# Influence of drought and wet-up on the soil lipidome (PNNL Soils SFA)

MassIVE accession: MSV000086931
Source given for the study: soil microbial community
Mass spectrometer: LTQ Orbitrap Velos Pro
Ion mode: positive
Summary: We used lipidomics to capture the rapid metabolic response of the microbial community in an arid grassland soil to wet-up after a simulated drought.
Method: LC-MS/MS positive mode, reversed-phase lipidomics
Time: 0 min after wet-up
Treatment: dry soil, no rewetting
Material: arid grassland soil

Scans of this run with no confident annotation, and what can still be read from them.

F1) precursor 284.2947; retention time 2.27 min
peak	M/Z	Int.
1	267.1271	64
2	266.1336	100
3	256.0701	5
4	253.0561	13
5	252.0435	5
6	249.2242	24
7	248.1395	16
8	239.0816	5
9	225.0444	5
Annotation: Best ion formula, uncertain: C18H38NO+. Some main peaks are unassigned, so the spectrum may be mixed.

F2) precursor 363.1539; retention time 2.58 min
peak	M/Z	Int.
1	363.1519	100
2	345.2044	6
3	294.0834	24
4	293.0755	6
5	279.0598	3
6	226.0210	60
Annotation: Candidate ion formulas, none certain: C18H23N2O6+ (score 0.47, explains 81%).

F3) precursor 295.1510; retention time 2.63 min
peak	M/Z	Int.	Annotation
1	295.1508	100	C14H24NaO5+ precursor
2	237.1095	47	C11H18NaO4+ (loss of C3H6O)
3	235.1305	3	C12H20NaO3+ (loss of C2H4O2)
4	221.1146	3	C11H18NaO3+ (loss of C3H6O2)
5	207.0989	3	C10H16NaO3+ (loss of C4H8O2)
6	195.0989	18	C9H16NaO3+ (loss of C5H8O2)
7	181.0833	5	C8H14NaO3+ (loss of C6H10O2)
8	179.0676	4	C8H12NaO3+ (loss of C6H12O2)
9	137.0571	2	C6H10NaO2+ (loss of C8H14O3)
10	123.0414	11	C5H8NaO2+ (loss of C9H16O3)
Annotation: C14H24NaO5+; most likely C14H24O5 as [M+Na]+. No structure assigned. Confidence 0.72.

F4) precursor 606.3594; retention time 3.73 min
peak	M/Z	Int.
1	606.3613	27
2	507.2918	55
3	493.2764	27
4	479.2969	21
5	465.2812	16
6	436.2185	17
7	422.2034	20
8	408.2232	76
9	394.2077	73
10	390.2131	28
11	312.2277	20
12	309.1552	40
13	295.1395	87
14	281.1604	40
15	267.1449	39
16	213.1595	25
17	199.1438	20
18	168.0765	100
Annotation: No annotation.

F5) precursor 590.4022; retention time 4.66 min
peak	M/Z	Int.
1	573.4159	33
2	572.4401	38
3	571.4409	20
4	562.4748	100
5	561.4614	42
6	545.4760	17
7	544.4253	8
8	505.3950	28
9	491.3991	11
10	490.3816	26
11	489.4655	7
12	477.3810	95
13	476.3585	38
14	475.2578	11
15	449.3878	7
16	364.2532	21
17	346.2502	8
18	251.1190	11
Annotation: Composition C30H52N7O5+; not identified further. A better scan would help confirm this.

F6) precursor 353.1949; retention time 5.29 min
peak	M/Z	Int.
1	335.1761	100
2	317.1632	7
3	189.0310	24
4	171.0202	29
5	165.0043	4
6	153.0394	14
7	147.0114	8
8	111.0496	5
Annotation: Composition C19H29O6+; not identified further. A better scan would help confirm this. Some main peaks are unassigned, so the spectrum may be mixed.

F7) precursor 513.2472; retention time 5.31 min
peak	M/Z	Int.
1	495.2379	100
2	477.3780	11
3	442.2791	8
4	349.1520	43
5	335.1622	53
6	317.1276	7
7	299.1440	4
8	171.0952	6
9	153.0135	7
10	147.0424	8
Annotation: Precursor loses H2O to 495.2379.

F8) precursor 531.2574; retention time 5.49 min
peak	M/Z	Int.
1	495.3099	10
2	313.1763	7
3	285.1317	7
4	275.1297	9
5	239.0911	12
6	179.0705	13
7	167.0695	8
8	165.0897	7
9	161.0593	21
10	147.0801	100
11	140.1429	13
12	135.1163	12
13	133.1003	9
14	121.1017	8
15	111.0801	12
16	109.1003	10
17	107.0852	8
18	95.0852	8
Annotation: Small ions: 140.1429 C9H18N+, 135.1163 C10H15+, 133.1003 C10H13+, 111.0801 C7H11O+, 109.1003 C8H13+, 107.0852 C8H11+, 95.0852 C7H11+.

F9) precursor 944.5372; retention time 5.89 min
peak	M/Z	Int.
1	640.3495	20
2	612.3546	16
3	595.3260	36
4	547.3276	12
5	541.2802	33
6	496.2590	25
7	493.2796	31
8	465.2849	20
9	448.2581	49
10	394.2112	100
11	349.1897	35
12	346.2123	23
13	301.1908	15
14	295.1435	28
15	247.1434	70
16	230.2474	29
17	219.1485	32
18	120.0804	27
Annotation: Small ions: 120.0804 C8H10N+. Often a marker: 120.0804 (phenylalanine immonium); isomers are possible.

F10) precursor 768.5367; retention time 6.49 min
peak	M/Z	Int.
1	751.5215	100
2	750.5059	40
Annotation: Best ion formula, uncertain: C39H76NO13+. What was isolated is the M+2 isotope of that ion.

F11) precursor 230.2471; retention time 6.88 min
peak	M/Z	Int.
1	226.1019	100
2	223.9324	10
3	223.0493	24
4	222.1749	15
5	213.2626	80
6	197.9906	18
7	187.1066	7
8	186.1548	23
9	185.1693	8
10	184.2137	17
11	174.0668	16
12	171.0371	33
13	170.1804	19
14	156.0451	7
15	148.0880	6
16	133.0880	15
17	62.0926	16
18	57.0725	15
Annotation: Composition C14H32NO+; not identified further. Some main peaks are unassigned, so the spectrum may be mixed.

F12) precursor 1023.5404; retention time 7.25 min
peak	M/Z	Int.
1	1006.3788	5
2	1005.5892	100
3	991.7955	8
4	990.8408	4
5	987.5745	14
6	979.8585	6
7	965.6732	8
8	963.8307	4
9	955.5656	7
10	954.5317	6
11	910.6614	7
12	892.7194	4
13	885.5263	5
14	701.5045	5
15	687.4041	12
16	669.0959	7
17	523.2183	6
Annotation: Best ion formula, uncertain: C58H80NaO14+. This ion alone may not settle the call.

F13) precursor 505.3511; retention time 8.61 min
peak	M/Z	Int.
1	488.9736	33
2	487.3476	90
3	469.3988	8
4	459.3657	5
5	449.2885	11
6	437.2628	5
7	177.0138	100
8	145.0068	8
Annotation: Best ion formula, uncertain: C30H49O6+. Some main peaks are unassigned, so the spectrum may be mixed.

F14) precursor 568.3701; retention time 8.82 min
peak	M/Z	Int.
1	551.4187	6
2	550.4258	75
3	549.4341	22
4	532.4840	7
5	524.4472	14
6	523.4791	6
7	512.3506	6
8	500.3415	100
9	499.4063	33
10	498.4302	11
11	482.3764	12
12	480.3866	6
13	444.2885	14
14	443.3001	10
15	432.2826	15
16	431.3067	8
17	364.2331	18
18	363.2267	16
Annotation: Best ion formula, uncertain: C35H51O6+. What was isolated is the M+1 isotope of that ion.

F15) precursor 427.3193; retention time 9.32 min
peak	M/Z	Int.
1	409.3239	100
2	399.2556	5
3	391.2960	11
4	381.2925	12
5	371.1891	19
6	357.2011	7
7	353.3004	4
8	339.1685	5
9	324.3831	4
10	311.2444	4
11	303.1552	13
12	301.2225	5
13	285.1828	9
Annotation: Composition C28H43O3+; not identified further. A better scan would help confirm this. Some main peaks are unassigned, so the spectrum may be mixed.

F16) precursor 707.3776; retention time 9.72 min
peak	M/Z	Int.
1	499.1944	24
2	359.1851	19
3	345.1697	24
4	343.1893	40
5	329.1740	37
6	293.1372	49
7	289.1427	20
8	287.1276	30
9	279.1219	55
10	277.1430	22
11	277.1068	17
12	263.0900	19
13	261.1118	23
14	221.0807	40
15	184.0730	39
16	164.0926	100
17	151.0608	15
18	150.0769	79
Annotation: Small ions: 164.0926 C7H10N5+, 150.0769 C6H8N5+.

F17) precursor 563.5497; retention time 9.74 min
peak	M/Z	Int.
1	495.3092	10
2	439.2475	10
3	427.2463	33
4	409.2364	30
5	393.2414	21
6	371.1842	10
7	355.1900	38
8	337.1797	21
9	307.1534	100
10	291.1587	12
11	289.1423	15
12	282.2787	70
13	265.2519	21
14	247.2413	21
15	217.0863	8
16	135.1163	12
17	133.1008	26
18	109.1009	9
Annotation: Composition C36H71N2O2+; not identified further. A better scan would help confirm this. Some main peaks are unassigned, so the spectrum may be mixed.

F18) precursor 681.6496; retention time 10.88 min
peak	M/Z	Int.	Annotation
1	645.6281	100	C42H81N2O2+ (loss of 2 H2O)
2	381.3832	85	C24H49N2O+
3	364.3568	22	C24H46NO+
4	100.1116	13	C6H14N+
Annotation: Tentatively CCCCCCC(O)CCCCCCCCCCC(=O)NCCCCCCNC(=O)CCCCCCCCCCC(O)CCCCCC or a related isomer (C42H84N2O4, [M+H]+). Likely class: Fatty Acyls. Confidence 0.58.
Candidates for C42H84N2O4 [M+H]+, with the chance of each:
CCCCCCC(O)CCCCCCCCCCC(=O)NCCCCCCNC(=O)CCCCCCCCCCC(O)CCCCCC: 58%
something else: 42%

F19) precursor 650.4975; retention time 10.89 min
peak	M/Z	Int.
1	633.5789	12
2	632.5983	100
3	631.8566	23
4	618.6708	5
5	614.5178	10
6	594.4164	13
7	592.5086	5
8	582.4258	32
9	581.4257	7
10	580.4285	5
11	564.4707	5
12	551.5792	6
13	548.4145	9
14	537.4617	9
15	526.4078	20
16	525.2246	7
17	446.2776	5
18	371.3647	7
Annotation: Best ion formula, uncertain: C38H68NO7+.

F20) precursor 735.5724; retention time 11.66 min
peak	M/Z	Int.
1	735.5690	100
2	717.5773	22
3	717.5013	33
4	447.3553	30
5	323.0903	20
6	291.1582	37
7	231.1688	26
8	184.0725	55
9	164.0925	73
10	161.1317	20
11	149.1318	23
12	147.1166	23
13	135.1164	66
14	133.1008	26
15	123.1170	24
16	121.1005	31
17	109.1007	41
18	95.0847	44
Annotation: Small ions: 161.1317 C12H17+, 149.1318 C11H17+, 147.1166 C11H15+, 135.1164 C10H15+, 133.1008 C10H13+, 123.1170 C9H15+, 121.1005 C9H13+, 109.1007 C8H13+, 95.0847 C7H11+.

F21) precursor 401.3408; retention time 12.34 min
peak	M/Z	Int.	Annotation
1	383.3289	100	C27H43O+ (loss of H2O)
2	365.3412	39
3	355.3426	11
4	345.2280	6
5	271.1842	5
6	257.1717	5
7	151.1248	7
Annotation: C27H45O2+; most likely C27H44O2 as [M+H]+. No structure assigned. Likely class: Steroids and steroid derivatives. Confidence 0.80.
Candidates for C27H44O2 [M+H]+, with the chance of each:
CC(C)CCCC(C)C1CCC2C3=C(CCC21C)C1(C)CCC(O)CC1CC3=O: 15%
CC(C)CCCC(C)C1CCC2=C3C(=O)CC4CC(O)CCC4(C)C3CCC21C: 13%
CC(C)CCCC(C)C1CCC2C3=C(C(=O)CC21C)C1(C)CCC(O)CC1CC3: 11%
Colestolone, CC(C)CCCC(C)C1CC(=O)C2=C3CCC4CC(O)CCC4(C)C3CCC21C: 7%
something else: 54%

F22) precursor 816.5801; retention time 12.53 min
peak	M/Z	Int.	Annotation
1	799.5803	100	C44H81NO11+•
2	798.8580	33
3	673.4068	5
4	655.3267	52
5	637.4427	15
6	545.3655	13	C29H53O9+
7	529.2438	12
8	527.3350	17
9	473.2707	5	C24H41O9+
10	455.1780	8
11	401.1965	20	C23H29O6+
12	327.2298	13	C22H31O2+
13	255.1266	7
Annotation: Best ion formula, uncertain: C44H82NO12+. A better scan would help confirm this. Confidence 0.82.

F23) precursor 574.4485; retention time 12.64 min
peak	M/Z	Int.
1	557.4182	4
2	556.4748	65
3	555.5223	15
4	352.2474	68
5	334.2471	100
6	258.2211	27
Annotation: Best ion formula, uncertain: C32H64NO5S+. Some main peaks are unassigned, so the spectrum may be mixed.

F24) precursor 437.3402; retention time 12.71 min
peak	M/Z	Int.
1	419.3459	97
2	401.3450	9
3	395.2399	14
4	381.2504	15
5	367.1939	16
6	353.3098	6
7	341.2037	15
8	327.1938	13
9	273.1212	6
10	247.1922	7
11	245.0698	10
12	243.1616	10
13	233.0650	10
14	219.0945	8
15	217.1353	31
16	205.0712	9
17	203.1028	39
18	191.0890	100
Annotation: Composition C30H45O2+; not identified further. A better scan would help confirm this. Some main peaks are unassigned, so the spectrum may be mixed.

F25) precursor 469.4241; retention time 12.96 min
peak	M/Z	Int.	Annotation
1	469.4243	100	C29H57O4+ precursor
2	451.4135	13	C29H55O3+ (loss of H2O)
3	377.3768	17	C26H49O+ (loss of C3H8O3)
4	359.3666	7	C26H47+ (loss of C3H10O4)
5	177.1633	5	C13H21+
6	167.1427	5	C11H19O+
7	163.1478	6	C12H19+
8	153.1270	6	C10H17O+
9	149.1322	8	C11H17+
10	139.1115	7	C9H15O+
11	135.1166	8	C10H15+
12	125.0957	5	C8H13O+
13	123.1165	6	C9H15+
14	121.1008	6	C9H13+
15	111.1164	7	C8H15+
16	109.1008	9	C8H13+
17	97.1007	13	C7H13+
18	95.0850	9	C7H11+
Annotation: Tentatively the lipid MG 26:1 (C29H56O4, [M+H]+). Confidence 0.61.
